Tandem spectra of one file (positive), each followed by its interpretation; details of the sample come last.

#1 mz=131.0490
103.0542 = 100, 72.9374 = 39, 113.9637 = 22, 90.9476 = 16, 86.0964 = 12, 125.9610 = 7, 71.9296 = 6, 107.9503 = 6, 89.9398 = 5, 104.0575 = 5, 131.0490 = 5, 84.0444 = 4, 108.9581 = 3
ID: Losses from the precursor: CO to 103.0542. Small ions: 103.0542 C8H7+. Elutes at 0.5 min.

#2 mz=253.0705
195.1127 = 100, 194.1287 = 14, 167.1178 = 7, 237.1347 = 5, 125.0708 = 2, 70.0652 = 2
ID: Ion formula probably C12H13O6+. This ion alone may not settle the call. Much of the strong signal is not assigned to this ion. Elutes at 0.5 min.

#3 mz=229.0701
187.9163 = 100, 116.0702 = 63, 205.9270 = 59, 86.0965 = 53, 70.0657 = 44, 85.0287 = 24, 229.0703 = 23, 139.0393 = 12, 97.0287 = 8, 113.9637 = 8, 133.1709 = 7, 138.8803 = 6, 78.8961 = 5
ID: Small ions: 139.0393 C7H7O3+, 97.0287 C5H5O2+, 85.0287 C4H5O2+. Elutes at 0.7 min.

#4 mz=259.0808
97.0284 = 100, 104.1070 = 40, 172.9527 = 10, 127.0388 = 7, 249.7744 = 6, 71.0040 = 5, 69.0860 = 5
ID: Losses from the precursor: C6H10O5 to 97.0284. Small ions: 127.0388 C6H7O3+, 97.0284 C5H5O2+. Elutes at 1.1 min.

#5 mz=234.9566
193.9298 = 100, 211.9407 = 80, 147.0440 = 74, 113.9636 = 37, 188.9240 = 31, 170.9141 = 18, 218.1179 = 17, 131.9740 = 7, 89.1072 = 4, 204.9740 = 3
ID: Likely inorganic or metal-containing ion. Elutes at 1.2 min.

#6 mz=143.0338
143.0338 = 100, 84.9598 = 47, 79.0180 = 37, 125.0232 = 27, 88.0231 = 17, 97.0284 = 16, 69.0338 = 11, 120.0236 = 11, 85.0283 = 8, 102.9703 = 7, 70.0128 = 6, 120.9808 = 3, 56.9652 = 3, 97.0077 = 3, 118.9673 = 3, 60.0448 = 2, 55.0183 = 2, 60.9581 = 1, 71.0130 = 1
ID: Ion formula C6H7O4+; adduct and structure open. Elutes at 2.8 min.
Fragment ions: 55.0183 C3H3O+ loss of C3H4O3 | 69.0338 C4H5O+ loss of C2H2O3 | 79.0180 C5H3O+ loss of CH2O2 + H2O | 85.0283 C4H5O2+ loss of C2H2O2 | 97.0284 C5H5O2+ loss of CH2O2 | 125.0232 C6H5O3+ loss of H2O | 143.0338 C6H7O4+ precursor
Chance of each structure for C6H6O4 [M+H]+: 0.04 O=c1cc(O)oc(CO)c1 | 0.04 O=c1ccoc(CO)c1O | 0.03 3-hydroxy-5-(hydroxymethyl)pyran-4-one, O=c1c(O)cocc1CO | 0.89 something else

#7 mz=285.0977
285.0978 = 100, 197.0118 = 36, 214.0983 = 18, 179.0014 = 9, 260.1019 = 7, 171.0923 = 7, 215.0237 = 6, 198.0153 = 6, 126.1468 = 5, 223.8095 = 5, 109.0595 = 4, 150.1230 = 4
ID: Probably not a sample metabolite as such: calcium adduct ion, CaC10H22O5Na+. Elutes at 3.0 min.

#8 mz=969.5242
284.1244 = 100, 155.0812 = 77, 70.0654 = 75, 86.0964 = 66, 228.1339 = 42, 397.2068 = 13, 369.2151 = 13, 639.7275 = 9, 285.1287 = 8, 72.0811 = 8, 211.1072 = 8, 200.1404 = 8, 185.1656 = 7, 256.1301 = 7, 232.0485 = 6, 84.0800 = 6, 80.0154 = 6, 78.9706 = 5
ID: Small ions: 155.0812 C7H11N2O2+, 86.0964 C5H12N+, 72.0811 C4H10N+, 70.0654 C4H8N+. Elutes at 3.1 min.

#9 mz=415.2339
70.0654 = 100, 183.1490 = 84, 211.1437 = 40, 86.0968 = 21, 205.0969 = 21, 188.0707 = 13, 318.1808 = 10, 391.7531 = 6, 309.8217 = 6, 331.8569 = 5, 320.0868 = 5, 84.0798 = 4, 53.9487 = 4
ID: [M+H]+ of C22H30N4O4; a weak lead is CCC(C)C(NC(=O)C1CCCN1)C(=O)NC(Cc1c[nH]c2ccccc12)C(=O)O or something close to it. Elutes at 3.2 min.
Fragment ions: 70.0654 C4H8N+ | 86.0968 C5H12N+ | 183.1490 C10H19N2O+ | 188.0707 C11H10NO2+ | 205.0969 C11H13N2O2+ | 211.1437 C11H19N2O2+ | 318.1808 C17H24N3O3+ loss of C5H7NO
Chance of each structure for C22H30N4O4 [M+H]+: 0.23 CC(C)CC(NC(=O)C1CCCN1)C(=O)NC(Cc1c[nH]c2ccccc12)C(=O)O | 0.10 CCC(C)C(NC(=O)C1CCCN1)C(=O)NC(Cc1c[nH]c2ccccc12)C(=O)O | 0.67 something else

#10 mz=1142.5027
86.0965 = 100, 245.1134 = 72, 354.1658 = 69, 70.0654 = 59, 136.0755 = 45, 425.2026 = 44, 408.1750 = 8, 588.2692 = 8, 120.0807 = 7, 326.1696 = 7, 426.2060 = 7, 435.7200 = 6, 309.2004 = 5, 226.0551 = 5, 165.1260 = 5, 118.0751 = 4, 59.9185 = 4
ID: Small ions: 136.0755 C8H10NO+, 120.0807 C8H10N+, 86.0965 C5H12N+, 70.0654 C4H8N+. Elutes at 3.8 min.

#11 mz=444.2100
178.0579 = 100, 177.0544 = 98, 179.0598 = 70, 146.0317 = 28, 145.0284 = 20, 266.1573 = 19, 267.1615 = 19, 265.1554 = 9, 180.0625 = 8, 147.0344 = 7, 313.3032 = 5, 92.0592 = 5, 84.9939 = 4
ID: Ion formula probably C21H31N3NaO6+. This ion alone may not settle the call. Elutes at 3.8 min.
Fragment ions: 145.0284 C9H5O2+ | 146.0317 C5H5N3NaO+ | 177.0544 C10H9O3+ | 178.0579 C6H9N3NaO2+ | 179.0598 C12H7N2+ | 267.1615 C18H21NO+•

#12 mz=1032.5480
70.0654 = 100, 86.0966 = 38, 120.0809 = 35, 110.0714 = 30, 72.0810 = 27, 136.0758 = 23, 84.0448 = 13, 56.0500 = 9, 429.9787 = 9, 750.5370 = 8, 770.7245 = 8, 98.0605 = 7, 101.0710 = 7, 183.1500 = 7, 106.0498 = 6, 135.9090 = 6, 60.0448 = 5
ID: Ion formula probably C49H75N11NaO12+. This ion alone may not settle the call. Elutes at 4.3 min.
Fragment ions: 56.0500 C3H6N+ | 60.0448 C2H6NO+ | 70.0654 C4H8N+ | 72.0810 C4H10N+ | 84.0448 C4H6NO+ | 86.0966 C5H12N+ | 98.0605 C5H8NO+ | 101.0710 C4H9N2O+ | 106.0498 C3H8NO3+ | 110.0714 C5H8N3+ | 120.0809 C8H10N+ | 136.0758 C8H10NO+ | 183.1500 C10H19N2O+

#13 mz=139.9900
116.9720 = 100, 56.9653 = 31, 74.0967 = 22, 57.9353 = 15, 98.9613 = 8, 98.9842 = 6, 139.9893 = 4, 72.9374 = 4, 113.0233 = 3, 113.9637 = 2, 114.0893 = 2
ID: Likely inorganic or metal-containing ion. Elutes at 4.5 min.

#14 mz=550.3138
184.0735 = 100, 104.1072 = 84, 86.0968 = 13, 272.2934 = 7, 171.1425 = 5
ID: Ion formula probably C26H49NO9P+. Class: Glycerophospholipids. This scan alone may not settle the call. Elutes at 4.8 min.
Fragment ions: 86.0968 C5H12N+ | 104.1072 C5H14NO+ | 184.0735 C5H15NO4P+

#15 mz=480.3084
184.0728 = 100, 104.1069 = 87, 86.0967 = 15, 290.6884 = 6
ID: A weak lead: LPC 15:1, C23H46NO7P, [M+H]+. Elutes at 5.6 min.
Fragment ions: 86.0967 C5H12N+ | 104.1069 C5H14NO+ | 184.0728 C5H15NO4P+

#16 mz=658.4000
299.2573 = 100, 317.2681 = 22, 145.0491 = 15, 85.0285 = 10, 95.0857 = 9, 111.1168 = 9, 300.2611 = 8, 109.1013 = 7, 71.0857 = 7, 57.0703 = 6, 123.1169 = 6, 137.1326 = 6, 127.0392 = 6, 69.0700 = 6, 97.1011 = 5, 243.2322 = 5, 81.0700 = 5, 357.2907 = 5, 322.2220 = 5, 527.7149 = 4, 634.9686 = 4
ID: Ion formula probably C30H60NO14+. Elutes at 5.8 min.
Fragment ions: 57.0703 C4H9+ | 69.0700 C5H9+ | 71.0857 C5H11+ | 81.0700 C6H9+ | 85.0285 C4H5O2+ | 95.0857 C7H11+ | 97.1011 C7H13+ | 109.1013 C8H13+ | 111.1168 C8H15+ | 123.1169 C9H15+ | 127.0392 C6H7O3+ | 137.1326 C10H17+ | 145.0491 C6H9O4+ | 243.2322 C15H31O2+ | 299.2573 C18H35O3+ | 317.2681 C18H37O4+ | 322.2220 C15H32NO6+

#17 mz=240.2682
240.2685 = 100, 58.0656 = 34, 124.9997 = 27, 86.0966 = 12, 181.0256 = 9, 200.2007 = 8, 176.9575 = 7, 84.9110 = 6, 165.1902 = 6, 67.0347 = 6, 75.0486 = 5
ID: Ion formula C16H34N+; adduct and structure open. This scan alone may not settle the call. Elutes at 6.0 min.

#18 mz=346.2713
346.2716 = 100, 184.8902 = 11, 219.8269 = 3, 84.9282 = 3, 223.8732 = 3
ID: Ion formula C20H37NNaO2+; adduct and structure open. This ion alone may not settle the call. Elutes at 7.0 min.

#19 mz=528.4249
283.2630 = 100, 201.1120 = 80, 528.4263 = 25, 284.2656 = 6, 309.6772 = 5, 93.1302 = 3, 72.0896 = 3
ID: Formula candidates: C30H58NO6+ (score 0.68, explains 70%). If C30H58NO6+: fragment formulas: 283.2630 C18H35O2+, 201.1120 C10H17O4+. Elutes at 7.0 min.

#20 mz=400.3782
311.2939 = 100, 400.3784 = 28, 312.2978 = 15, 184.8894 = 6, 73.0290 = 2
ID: [M]+ of C24H50NO3; a weak lead is 2-hydroxyethyl-dimethyl-(2-octadecanoyloxyethyl)azanium, CCCCCCCCCCCCCCCCCC(=O)OCC[N+](C)(C)CCO or something close to it. Elutes at 7.4 min.
Fragment ions: 311.2939 C20H39O2+ loss of C4H11NO | 400.3784 C24H50NO3+ precursor
Chance of each structure for C24H50NO3 [M]+: 0.37 2-hydroxyethyl-dimethyl-(2-octadecanoyloxyethyl)azanium, CCCCCCCCCCCCCCCCCC(=O)OCC[N+](C)(C)CCO | 0.63 something else

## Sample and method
Acquired on: Q Exactive
Preparation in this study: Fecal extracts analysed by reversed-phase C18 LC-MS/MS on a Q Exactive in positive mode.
Sample: run type: medium control
Data set: ONR Primary - Rat - fecal
